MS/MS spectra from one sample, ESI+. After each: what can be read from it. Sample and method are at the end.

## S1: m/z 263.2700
132.1385 100 C7H18NO+
245.2267 4
-> Tentative composition C14H35N2O2+. tR 28.6 min.

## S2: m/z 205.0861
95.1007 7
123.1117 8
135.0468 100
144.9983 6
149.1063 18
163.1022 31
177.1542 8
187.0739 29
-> Tentative composition C12H13O3+. This scan alone may not settle the call. Much of the strong signal is not assigned to this ion. tR 28.7 min.

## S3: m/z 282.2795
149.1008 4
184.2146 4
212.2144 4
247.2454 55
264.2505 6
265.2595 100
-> Tentative composition C18H36NO+. Much of the strong signal is not assigned to this ion. tR 27.8 min.

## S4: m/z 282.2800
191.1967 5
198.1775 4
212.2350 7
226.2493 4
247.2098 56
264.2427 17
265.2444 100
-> Tentative composition C18H36NO+. This scan alone may not settle the call. Much of the strong signal is not assigned to this ion. tR 29.0 min.

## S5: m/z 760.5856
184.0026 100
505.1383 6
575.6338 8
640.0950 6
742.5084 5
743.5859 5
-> Tentative composition C42H83NO8P+. tR 28.7 min.

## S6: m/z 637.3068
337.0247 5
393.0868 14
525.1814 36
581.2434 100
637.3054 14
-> Losses from the precursor: C4H8 to 581.2434. Formula candidates: C29H49O15+, score 0.86. The first would be C29H48O15 as [M+H]+. Assuming C29H49O15+: assigned ions: 581.2434 C25H41O15+, 525.1814 C21H33O15+, 393.0868 C11H21O15+, 337.0247 C7H13O15+. tR 28.2 min.

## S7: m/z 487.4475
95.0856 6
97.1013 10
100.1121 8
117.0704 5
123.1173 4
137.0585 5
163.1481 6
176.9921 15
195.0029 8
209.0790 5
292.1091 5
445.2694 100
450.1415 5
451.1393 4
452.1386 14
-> Low-mass fragments fit 163.1481 C12H19+, 117.0704 C9H9+, 100.1121 C6H14N+, 97.1013 C7H13+, 95.0856 C7H11+. tR 29.0 min.

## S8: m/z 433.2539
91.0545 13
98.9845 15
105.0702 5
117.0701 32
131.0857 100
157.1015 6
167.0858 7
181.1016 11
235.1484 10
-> Low-mass fragments fit 157.1015 C12H13+, 131.0857 C10H11+, 117.0701 C9H9+, 105.0702 C8H9+, 91.0545 C7H7+. Formula candidates: C20H37N2O8+, score 0.38. tR 27.4 min.

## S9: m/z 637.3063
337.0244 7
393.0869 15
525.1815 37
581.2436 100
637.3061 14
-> Losses from the precursor: C4H8 to 581.2436. Formula candidates: C29H49O15+, score 0.86. The first would be C29H48O15 as [M+H]+. Assuming C29H49O15+: assigned ions: 581.2436 C25H41O15+, 525.1815 C21H33O15+, 393.0869 C11H21O15+, 337.0244 C7H13O15+. tR 27.1 min.

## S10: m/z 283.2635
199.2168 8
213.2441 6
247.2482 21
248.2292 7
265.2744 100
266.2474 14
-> Ion formula C18H35O2+; adduct and structure open. This scan alone may not settle the call. Much of the strong signal is not assigned to this ion. tR 28.9 min.

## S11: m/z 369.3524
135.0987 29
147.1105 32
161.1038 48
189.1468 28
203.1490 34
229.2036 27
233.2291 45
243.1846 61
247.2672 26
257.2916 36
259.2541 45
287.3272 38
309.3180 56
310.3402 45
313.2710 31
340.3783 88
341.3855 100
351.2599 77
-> Tentative composition C27H45+. This scan alone may not settle the call. Much of the strong signal is not assigned to this ion. tR 28.3 min.

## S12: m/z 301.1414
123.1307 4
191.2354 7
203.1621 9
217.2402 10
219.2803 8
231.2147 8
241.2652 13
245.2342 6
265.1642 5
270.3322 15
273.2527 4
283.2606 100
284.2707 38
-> Ion formula C16H22NaO4+; adduct and structure open. Another ion of the same compound would help confirm this. tR 27.5 min.

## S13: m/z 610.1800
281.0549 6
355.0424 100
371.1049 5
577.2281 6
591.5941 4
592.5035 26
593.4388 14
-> Likely siloxane background ion. This scan alone may not settle the call. tR 27.4 min.

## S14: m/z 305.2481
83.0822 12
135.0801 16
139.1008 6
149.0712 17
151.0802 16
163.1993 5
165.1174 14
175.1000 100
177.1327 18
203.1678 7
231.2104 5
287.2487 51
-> Ion formula C20H33O2+; adduct and structure open. This scan alone may not settle the call. Much of the strong signal is not assigned to this ion. tR 28.2 min.

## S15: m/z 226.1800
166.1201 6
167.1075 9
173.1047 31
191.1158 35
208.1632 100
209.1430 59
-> Ion formula C13H24NO2+; adduct and structure open. This scan alone may not settle the call. Much of the strong signal is not assigned to this ion. tR 28.8 min.

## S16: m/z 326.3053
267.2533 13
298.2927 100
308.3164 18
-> Ion formula C20H40NO2+; adduct and structure open. Much of the strong signal is not assigned to this ion. tR 27.7 min.

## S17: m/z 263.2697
132.1384 100 C7H18NO+
245.2264 6
-> Tentative composition C14H35N2O2+. tR 27.5 min.

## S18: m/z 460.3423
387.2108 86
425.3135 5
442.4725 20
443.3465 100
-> Tentative composition C28H46NO4+. This scan alone may not settle the call. Much of the strong signal is not assigned to this ion. tR 27.0 min.

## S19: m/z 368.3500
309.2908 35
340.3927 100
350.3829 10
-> Tentative composition C23H46NO2+. This scan alone may not settle the call. Much of the strong signal is not assigned to this ion. tR 28.5 min.

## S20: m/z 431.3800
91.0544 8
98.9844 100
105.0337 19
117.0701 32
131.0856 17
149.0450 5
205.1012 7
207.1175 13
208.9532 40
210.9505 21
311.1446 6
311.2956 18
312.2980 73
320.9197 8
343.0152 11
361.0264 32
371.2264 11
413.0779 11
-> Low-mass fragments fit 131.0856 C10H11+, 117.0701 C9H9+, 91.0544 C7H7+. tR 29.2 min.

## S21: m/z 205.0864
92.1060 8
106.8911 7
107.0495 13 C7H7O+
109.1014 9
121.1015 14 C9H13+
135.0806 100 C9H11O+
135.1173 19
149.0962 28 C10H13O+
149.1331 14
159.1163 14
161.1326 7
163.1118 52
163.1498 11
171.0445 7 C11H7O2+
171.1185 7
177.1271 13
187.1113 13
188.1636 9
-> Tentative composition C12H13O3+. tR 27.6 min.

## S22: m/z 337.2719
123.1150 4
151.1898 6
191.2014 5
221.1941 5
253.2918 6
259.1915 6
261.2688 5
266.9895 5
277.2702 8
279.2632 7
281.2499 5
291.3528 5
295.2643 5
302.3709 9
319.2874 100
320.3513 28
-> Ion formula C21H37O3+; adduct and structure open. This scan alone may not settle the call. tR 26.9 min.

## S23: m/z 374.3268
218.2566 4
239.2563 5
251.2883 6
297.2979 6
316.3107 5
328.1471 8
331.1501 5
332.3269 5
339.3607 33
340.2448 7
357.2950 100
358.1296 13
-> Tentative composition C21H44NO4+. This scan alone may not settle the call. tR 27.9 min.

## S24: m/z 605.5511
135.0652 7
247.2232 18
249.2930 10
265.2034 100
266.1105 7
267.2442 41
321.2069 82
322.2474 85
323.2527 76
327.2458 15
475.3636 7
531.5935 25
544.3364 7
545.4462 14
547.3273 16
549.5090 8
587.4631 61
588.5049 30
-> Ion formula C39H73O4+; adduct and structure open. This scan alone may not settle the call. tR 28.0 min.

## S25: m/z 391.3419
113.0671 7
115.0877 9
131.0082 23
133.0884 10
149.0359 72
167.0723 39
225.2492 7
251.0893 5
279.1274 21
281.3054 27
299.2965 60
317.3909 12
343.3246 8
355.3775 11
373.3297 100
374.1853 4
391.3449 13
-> Ion formula C22H47O5+; adduct and structure open. This scan alone may not settle the call. tR 28.6 min.

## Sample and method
Species: Homo sapiens
Instrument: LTQ Orbitrap Velos
Sample: treatment: mock infection; time: 0 h; extract: MPLEx chloroform/methanol, lipid phase; material: primary human airway epithelial cells; method: lipidomics, positive mode, LC-MS/MS, LTQ Orbitrap Velos
Data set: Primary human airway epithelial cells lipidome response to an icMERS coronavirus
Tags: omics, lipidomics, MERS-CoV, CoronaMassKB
